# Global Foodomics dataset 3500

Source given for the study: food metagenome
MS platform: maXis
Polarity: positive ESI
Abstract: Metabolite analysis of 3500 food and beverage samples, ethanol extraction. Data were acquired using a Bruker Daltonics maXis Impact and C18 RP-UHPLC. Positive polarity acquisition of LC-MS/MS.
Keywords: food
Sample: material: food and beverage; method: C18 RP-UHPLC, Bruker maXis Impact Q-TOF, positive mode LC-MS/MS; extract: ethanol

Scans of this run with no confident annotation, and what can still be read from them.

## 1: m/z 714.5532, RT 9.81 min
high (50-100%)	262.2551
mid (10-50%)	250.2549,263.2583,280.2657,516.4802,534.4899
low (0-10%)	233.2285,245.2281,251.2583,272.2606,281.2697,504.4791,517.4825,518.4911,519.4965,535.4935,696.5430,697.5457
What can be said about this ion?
Losses from the precursor: C6H12O6 to 534.4899. A weak lead: HexCer 34:2;O3, C40H75NO9, [M+H]+.

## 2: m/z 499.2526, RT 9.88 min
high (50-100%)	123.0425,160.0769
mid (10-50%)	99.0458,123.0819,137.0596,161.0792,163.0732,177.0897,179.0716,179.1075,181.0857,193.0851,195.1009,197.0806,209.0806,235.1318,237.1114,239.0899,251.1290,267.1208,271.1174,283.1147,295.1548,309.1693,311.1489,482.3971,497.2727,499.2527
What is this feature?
Small ions: 99.0458 C5H7O2+. Formula: undetermined. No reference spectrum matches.

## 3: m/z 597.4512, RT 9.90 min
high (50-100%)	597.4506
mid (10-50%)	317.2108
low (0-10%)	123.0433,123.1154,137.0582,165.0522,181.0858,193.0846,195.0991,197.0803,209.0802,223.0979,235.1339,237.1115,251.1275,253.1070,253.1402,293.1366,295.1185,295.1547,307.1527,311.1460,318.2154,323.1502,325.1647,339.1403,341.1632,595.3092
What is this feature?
Best ion formula, uncertain: C36H62NaO5+. Another ion of the same compound would help confirm this.

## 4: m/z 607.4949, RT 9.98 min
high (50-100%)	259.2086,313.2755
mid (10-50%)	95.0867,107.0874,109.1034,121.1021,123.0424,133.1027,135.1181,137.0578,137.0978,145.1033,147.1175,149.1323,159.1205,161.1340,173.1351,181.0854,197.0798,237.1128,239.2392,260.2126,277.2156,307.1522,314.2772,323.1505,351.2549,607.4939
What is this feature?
Peaks explained: 351.2549 C21H35O4+, 313.2755 C19H37O3+, 259.2086 C18H27O+, 95.0867 C7H11+. Best ion formula, uncertain: C37H67O6+.

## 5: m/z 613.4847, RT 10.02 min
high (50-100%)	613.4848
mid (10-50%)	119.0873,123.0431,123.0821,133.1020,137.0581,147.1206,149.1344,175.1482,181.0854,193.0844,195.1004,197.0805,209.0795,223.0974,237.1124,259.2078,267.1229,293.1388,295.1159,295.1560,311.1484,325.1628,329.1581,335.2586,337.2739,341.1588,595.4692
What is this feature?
Best ion formula, uncertain: C39H65O5+.

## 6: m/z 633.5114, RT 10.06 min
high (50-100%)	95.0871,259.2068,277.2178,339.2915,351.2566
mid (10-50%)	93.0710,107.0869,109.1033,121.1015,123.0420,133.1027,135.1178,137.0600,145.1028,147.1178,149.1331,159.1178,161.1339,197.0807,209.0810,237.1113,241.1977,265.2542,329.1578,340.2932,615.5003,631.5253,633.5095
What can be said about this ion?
Fragment formulas: 351.2566 C21H35O4+, 339.2915 C21H39O3+, 277.2178 C18H29O2+, 259.2068 C18H27O+, 135.1178 C10H15+, 95.0871 C7H11+. Best ion formula, uncertain: C39H69O6+.

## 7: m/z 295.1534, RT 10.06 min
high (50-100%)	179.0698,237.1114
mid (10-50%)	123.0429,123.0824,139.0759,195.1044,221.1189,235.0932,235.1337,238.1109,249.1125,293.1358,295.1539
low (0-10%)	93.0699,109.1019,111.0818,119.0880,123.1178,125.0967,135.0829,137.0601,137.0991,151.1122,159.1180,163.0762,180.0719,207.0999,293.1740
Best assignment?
Losses from the precursor: C2H6O to 249.1125, C2H4O2 to 235.1337. Small ions: 111.0818 C7H11O+, 109.1019 C8H13+, 93.0699 C7H9+. Formula: undetermined. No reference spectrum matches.

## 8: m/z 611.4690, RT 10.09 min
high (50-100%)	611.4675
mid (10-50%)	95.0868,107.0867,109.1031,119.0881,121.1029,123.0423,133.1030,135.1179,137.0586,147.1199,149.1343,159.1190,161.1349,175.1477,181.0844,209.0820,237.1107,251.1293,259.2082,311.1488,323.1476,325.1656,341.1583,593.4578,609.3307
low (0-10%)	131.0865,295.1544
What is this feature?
Composition C39H63O5+; not identified further. A better scan would help confirm this.
